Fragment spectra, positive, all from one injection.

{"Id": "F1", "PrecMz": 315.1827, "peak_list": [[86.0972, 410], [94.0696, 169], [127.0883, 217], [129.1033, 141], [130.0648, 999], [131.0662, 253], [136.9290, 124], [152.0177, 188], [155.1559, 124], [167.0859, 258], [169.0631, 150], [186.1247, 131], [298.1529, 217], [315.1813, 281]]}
Ion formula probably C17H23N4O2+. A better scan would help confirm this. Observed at 1.8 min.

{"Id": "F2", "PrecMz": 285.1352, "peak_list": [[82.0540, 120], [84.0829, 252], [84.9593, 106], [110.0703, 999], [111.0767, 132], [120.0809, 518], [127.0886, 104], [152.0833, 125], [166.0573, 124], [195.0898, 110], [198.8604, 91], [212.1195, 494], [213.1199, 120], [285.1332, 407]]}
Ion C15H17N4O2+, likely [M+H]+ of C15H16N4O2; structure open. A better scan would help confirm this. Estimated probability 0.74. Observed at 1.9 min.
Chance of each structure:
CYCLO(-HIS-PHE), O=C1NC(Cc2cnc[nH]2)C(=O)NC1Cc1ccccc1 as [M+H]+, p=0.15
Histidinyl-Phenylalanine, NC(Cc1cnc[nH]1)C(=O)NC(Cc1ccccc1)C(=O)O as [M+H-H2O]+, p=0.03
other, p=0.82
Annotated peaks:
285.1332 = C15H17N4O2+ precursor
152.0833 = C9H12O2+•
120.0809 = C8H10N+ (C7H7N3O2 lost)
110.0703 = C5H8N3+ (C10H9NO2 lost)

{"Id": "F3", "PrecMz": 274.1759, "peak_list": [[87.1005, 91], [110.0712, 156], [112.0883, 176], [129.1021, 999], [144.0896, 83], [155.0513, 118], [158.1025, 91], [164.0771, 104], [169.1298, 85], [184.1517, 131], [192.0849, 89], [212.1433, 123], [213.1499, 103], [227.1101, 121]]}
Ion C12H24N3O4+, likely [M+H]+ of C12H23N3O4; structure open. A better scan would help confirm this. Estimated probability 0.75. Observed at 1.9 min.
Chance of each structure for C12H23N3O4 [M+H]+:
Gly-Val-Val, CC(C)C(NC(=O)C(NC(=O)CN)C(C)C)C(=O)O, p=0.16
other, p=0.84
Annotated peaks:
129.1021 = C6H13N2O+ (C6H11NO3 lost)
110.0712 = C5H8N3+ (C7H16O4 lost)

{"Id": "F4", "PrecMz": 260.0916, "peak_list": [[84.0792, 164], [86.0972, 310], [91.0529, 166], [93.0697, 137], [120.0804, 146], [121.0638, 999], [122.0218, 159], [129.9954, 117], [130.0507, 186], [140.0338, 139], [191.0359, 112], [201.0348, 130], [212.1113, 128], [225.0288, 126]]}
Ion C14H14NO4+, likely [M+H]+ of C14H13NO4; structure open. Estimated probability 0.81. Observed at 1.9 min.
Annotated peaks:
140.0338 = C6H6NO3+ (C8H8O lost)
130.0507 = C5H8NO3+ (C9H6O lost)
121.0638 = C8H9O+ (C6H5NO3 lost)
120.0804 = C8H10N+ (C6H4O4 lost)
93.0697 = C7H9+ (C7H5NO4 lost)

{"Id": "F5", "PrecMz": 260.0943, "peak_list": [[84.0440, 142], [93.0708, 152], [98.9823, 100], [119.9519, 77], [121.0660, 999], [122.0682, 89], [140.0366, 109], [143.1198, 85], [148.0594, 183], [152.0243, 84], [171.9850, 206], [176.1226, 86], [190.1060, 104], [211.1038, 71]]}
Composition C11H18NO4S+; not identified further. A better scan would help confirm this. Observed at 2.0 min.

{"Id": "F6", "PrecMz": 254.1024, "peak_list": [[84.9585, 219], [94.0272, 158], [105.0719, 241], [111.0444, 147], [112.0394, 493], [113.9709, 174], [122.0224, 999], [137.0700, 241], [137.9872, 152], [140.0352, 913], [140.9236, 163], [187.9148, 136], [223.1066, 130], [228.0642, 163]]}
Composition C12H16NO5+; not identified further. A better scan would help confirm this. Observed at 2.0 min.

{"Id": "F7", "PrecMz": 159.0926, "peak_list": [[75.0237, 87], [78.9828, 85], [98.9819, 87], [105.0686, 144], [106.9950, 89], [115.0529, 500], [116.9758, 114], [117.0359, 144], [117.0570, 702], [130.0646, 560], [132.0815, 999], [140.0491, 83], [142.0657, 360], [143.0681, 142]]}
Ion C10H11N2+, likely [M+H]+ of C10H10N2; structure open. A better scan would help confirm this. Estimated probability 0.84. Observed at 2.1 min.
Chance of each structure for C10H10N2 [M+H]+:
1,2,3,4-tetrahydropyrrolo[2,3-b]indole, c1ccc2c3c([nH]c2c1)NCC3, p=0.32
3-(aziridin-2-yl)-1H-indole, c1ccc2c(C3CN3)c[nH]c2c1, p=0.11
2-(1H-indol-3-yl)ethanimine, N=CCc1c[nH]c2ccccc12, p=0.07
other, p=0.50
Annotated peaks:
142.0657 = C10H8N+ (NH3 lost)
132.0815 = C9H10N+ (HCN lost)
130.0646 = C9H8N+ (CH3N lost)
117.0570 = C8H7N+•

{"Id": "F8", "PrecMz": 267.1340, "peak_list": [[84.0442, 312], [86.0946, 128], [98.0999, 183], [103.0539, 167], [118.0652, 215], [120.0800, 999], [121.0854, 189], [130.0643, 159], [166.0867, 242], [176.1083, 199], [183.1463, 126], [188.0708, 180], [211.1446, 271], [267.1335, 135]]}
Ion C13H19N2O4+, likely [M+H]+ of C13H18N2O4; structure open. Class: Carboxylic acids and derivatives. A better scan would help confirm this. Estimated probability 0.80. Observed at 2.1 min.
Annotated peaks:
267.1335 = C13H19N2O4+ precursor
211.1446 = C11H19N2O2+ (C2O2 lost)
188.0708 = C11H10NO2+ (C2H9NO2 lost)
166.0867 = C9H12NO2+ (C4H7NO2 lost)
130.0643 = C9H8N+ (C4H11NO4 lost)
120.0800 = C8H10N+ (C5H9NO4 lost)
118.0652 = C8H8N+ (C5H11NO4 lost)
103.0539 = C8H7+ (C5H12N2O4 lost)
84.0442 = C4H6NO+ (C9H13NO3 lost)

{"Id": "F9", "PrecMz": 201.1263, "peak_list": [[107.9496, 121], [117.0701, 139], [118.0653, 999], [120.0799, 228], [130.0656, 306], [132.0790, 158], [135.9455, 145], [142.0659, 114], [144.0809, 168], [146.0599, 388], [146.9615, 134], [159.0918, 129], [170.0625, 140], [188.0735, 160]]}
Small ions: 159.0918 C10H11N2+, 144.0809 C10H10N+, 142.0659 C10H8N+, 130.0656 C9H8N+, 117.0701 C9H9+. Often a marker: 130.0656 (indole methylene); isomers are possible. Observed at 2.1 min.

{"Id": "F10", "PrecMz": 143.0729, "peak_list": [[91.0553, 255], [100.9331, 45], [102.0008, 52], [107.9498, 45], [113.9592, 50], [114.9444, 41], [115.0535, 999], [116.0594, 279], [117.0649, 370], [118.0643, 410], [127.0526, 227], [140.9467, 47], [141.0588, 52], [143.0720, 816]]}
Small ions: 115.0535 C9H7+. Observed at 2.1 min.

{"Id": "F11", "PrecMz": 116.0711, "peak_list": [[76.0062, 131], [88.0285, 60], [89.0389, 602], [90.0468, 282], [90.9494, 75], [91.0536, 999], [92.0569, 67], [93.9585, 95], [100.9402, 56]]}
Ion formula probably C5H10NO2+. May be an in-source fragment. Some main peaks are unassigned, so the spectrum may be mixed. Observed at 2.1 min.

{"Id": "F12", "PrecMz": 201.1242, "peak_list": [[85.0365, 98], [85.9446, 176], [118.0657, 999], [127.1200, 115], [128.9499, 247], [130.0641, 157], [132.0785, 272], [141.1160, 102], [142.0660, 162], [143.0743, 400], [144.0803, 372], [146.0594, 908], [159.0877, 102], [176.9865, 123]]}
Ion formula probably C9H17N2O3+. A better scan would help confirm this. Some main peaks are unassigned, so the spectrum may be mixed. Observed at 2.1 min.

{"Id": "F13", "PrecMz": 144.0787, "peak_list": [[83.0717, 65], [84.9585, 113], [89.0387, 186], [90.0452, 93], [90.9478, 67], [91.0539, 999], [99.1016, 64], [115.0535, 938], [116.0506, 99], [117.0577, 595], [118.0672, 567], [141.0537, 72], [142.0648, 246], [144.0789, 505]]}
Small ions: 142.0648 C10H8N+, 115.0535 C9H7+, 91.0539 C7H7+. Often a marker: 91.0539 (benzyl or tropylium); isomers are possible. Observed at 2.2 min.

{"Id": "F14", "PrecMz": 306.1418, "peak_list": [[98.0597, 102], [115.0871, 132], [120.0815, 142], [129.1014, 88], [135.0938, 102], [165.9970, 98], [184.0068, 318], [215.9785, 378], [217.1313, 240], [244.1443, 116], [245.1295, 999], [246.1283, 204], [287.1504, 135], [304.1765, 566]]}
Small ions: 120.0815 C8H10N+, 115.0871 C5H11N2O+. Observed at 2.2 min.

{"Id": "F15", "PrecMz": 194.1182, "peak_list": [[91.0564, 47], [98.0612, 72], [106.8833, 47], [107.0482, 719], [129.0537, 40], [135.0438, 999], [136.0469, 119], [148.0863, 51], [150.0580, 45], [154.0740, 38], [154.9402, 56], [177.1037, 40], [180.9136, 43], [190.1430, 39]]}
Composition C11H16NO2+; not identified further. A better scan would help confirm this. Estimated probability 0.97. Observed at 2.2 min.
Annotated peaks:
135.0438 = C8H7O2+ (C3H9N lost)
107.0482 = C7H7O+ (C4H9NO lost)

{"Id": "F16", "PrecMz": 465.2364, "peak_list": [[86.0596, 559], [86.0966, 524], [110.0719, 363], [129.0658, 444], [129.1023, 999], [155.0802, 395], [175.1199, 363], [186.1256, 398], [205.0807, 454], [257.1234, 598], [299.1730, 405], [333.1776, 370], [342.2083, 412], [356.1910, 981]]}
Small ions: 129.0658 C5H9N2O2+, 86.0966 C5H12N+, 86.0596 C4H8NO+. Often a marker: 86.0966 (leucine or isoleucine immonium); isomers are possible. Observed at 2.2 min.

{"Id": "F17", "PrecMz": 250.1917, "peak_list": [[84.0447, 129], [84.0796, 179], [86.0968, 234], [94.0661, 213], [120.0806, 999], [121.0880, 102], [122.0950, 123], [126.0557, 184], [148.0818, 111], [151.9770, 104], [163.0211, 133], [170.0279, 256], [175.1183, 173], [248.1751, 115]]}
Ion formula probably C14H24N3O+. Estimated probability 0.57. Observed at 2.2 min.
Annotated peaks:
121.0880 = C8H11N+•
120.0806 = C8H10N+ (C6H14N2O lost)
94.0661 = C6H8N+ (C8H16N2O lost)
86.0968 = C5H12N+ (C9H12N2O lost)
84.0447 = C4H6NO+ (C10H18N2 lost)

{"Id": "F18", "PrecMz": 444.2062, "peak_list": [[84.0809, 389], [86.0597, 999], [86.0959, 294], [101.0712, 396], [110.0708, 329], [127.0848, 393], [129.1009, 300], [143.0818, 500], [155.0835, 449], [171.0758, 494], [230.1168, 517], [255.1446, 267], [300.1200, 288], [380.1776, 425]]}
Small ions: 171.0758 C7H11N2O3+, 110.0708 C5H8N3+, 101.0712 C4H9N2O+, 86.0959 C5H12N+, 86.0597 C4H8NO+, 84.0809 C5H10N+. Often a marker: 110.0708 (histidine immonium), 86.0959 (leucine or isoleucine immonium), 84.0809 (lysine or pipecolate immonium); isomers are possible. Tentative formulas, best first: C22H30N5O3S+ 0.16. Observed at 2.2 min.

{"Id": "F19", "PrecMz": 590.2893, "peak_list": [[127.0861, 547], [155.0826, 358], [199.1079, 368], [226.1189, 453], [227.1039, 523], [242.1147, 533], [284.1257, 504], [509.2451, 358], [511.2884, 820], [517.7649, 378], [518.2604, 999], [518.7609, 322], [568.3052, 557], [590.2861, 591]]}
Unassigned. Observed at 2.2 min.

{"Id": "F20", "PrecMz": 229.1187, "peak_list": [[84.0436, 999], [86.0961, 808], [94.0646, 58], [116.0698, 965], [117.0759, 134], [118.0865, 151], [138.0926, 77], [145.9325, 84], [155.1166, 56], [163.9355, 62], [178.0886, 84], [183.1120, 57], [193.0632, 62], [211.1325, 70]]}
Ion C10H17N2O4+, likely [M+H]+ of C10H16N2O4; structure open. Class: Carboxylic acids and derivatives. Estimated probability 0.75. Observed at 2.2 min.
Annotated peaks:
183.1120 = C9H15N2O2+ (CH2O2 lost)
118.0865 = C5H12NO2+ (C5H5NO2 lost)
116.0698 = C5H10NO2+ (C5H7NO2 lost)
94.0646 = C6H8N+ (C4H9NO4 lost)
86.0961 = C5H12N+ (C5H5NO4 lost)
84.0436 = C4H6NO+ (C6H11NO3 lost)

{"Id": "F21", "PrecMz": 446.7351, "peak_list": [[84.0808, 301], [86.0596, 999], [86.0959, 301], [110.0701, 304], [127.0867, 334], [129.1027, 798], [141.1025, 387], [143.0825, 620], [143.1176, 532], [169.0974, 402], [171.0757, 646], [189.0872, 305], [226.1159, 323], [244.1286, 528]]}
Small ions: 171.0757 C7H11N2O3+, 141.1025 C7H13N2O+, 129.1027 C6H13N2O+, 127.0867 C6H11N2O+, 86.0959 C5H12N+, 86.0596 C4H8NO+, 84.0808 C5H10N+. Often a marker: 86.0959 (leucine or isoleucine immonium), 84.0808 (lysine or pipecolate immonium); isomers are possible. Observed at 2.3 min.

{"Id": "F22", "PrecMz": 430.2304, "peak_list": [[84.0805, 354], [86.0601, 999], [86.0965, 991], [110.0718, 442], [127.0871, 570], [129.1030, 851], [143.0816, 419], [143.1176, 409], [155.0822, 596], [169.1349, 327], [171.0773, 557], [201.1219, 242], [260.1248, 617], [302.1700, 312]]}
Ion formula probably C18H32N5O7+. Estimated probability 0.58. Observed at 2.3 min.
Annotated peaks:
302.1700 = C13H24N3O5+ (C5H8N2O2 lost)
260.1248 = C10H18N3O5+ (C8H14N2O2 lost)
171.0773 = C7H11N2O3+
155.0822 = C7H11N2O2+
143.1176 = C7H15N2O+
143.0816 = C6H11N2O2+
129.1030 = C6H13N2O+
127.0871 = C6H11N2O+
110.0718 = C5H8N3+
86.0965 = C5H12N+
86.0601 = C4H8NO+
84.0805 = C5H10N+

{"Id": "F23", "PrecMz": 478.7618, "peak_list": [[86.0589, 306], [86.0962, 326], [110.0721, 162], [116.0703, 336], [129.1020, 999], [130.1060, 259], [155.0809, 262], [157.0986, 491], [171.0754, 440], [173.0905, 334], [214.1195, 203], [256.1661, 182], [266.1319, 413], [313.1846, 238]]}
Small ions: 116.0703 C5H10NO2+, 86.0962 C5H12N+. Often a marker: 86.0962 (leucine or isoleucine immonium); isomers are possible. Observed at 2.4 min.

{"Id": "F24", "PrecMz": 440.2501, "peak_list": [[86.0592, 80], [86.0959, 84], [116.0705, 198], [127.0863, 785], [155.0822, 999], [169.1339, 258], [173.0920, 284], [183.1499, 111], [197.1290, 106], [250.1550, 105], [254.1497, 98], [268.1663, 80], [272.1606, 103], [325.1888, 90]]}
[M+H]+ of C20H33N5O6; a weak lead is CC(C)CC(NC(=O)C1CCCN1C(=O)CN)C(=O)NCC(=O)N1CCCC1C(=O)O or something close to it. Class: Polypeptides. Estimated probability 0.51. Observed at 2.4 min.
Chance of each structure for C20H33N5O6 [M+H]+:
CC(C)CC(NC(=O)C1CCCN1C(=O)CN)C(=O)NCC(=O)N1CCCC1C(=O)O, p=0.39
CCC(C)C(NC(=O)C1CCCN1C(=O)CN)C(=O)NCC(=O)N1CCCC1C(=O)O, p=0.15
other, p=0.46
Annotated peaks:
272.1606 = C12H22N3O4+ (C8H12N2O2 lost)
268.1663 = C13H22N3O3+ (C7H12N2O3 lost)
254.1497 = C12H20N3O3+ (C8H14N2O3 lost)
250.1550 = C13H20N3O2+ (C7H14N2O4 lost)
197.1290 = C10H17N2O2+
183.1499 = C10H19N2O+
173.0920 = C7H13N2O3+
169.1339 = C9H17N2O+
155.0822 = C7H11N2O2+
127.0863 = C6H11N2O+
116.0705 = C5H10NO2+
86.0959 = C5H12N+
86.0592 = C4H8NO+

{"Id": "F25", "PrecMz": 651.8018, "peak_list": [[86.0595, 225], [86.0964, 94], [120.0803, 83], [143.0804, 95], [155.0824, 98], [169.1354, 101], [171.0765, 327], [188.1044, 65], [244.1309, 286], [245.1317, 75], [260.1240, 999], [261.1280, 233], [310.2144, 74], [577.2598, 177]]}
Small ions: 120.0803 C8H10N+, 86.0964 C5H12N+, 86.0595 C4H8NO+. Observed at 2.5 min.

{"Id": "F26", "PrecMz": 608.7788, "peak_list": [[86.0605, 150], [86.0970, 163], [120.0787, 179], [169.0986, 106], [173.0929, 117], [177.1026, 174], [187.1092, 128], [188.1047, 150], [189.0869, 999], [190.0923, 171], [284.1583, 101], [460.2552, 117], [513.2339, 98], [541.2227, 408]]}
Small ions: 86.0970 C5H12N+, 86.0605 C4H8NO+. Often a marker: 86.0970 (leucine or isoleucine immonium); isomers are possible. Observed at 2.5 min.

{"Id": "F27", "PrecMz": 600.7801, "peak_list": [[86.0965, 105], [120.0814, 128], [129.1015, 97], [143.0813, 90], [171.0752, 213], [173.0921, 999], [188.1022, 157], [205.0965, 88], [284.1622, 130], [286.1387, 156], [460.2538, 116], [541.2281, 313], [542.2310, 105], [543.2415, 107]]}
Small ions: 173.0921 C7H13N2O3+, 143.0813 C6H11N2O2+, 120.0814 C8H10N+, 86.0965 C5H12N+. Observed at 2.5 min.

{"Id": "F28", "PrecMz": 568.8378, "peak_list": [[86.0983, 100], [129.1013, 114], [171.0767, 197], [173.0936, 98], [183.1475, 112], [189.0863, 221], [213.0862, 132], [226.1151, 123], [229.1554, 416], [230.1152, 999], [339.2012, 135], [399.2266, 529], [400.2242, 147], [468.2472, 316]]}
Unknown. Observed at 2.6 min.

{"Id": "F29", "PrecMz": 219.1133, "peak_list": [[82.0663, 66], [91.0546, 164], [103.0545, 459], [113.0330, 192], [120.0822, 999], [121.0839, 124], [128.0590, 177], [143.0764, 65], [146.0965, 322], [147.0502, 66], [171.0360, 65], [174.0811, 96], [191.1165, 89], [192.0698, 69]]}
Ion C12H15N2O2+, likely [M+H]+ of C12H14N2O2; structure open. Observed at 2.6 min.

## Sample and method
Sample origin: Bifidobacterium longum
Mass spectrometer: maXis
Study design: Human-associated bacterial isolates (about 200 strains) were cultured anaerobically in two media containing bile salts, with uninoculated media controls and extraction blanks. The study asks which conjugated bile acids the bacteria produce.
Extract: methanol
Material: bacterial culture
Method: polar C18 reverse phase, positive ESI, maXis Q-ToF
Time: 72 h anaerobic incubation
Strain: Bifidobacterium longum subsp. longum 44B
Medium: fecal culture medium with bile salts
Project: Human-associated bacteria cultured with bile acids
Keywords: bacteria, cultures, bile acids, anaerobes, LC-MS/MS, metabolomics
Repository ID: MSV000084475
